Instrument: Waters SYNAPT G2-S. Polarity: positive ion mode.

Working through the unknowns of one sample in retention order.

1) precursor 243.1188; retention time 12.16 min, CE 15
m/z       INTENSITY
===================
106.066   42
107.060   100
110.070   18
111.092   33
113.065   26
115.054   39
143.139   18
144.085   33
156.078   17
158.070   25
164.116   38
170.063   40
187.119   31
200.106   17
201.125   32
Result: Fragments with one fitting formula: 115.054 C9H7+, 106.066 C7H8N+. The spectrum may be mixed.

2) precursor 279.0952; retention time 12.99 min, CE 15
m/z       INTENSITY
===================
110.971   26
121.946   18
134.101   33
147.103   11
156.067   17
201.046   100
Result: The ion is C18H16OP+. This scan alone may not settle the call. The spectrum may be mixed.

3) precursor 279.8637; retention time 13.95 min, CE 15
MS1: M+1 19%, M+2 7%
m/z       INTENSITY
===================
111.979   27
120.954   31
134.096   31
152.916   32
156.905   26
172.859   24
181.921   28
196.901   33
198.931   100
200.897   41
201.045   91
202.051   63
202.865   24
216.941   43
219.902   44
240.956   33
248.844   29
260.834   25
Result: No confident match or formula.
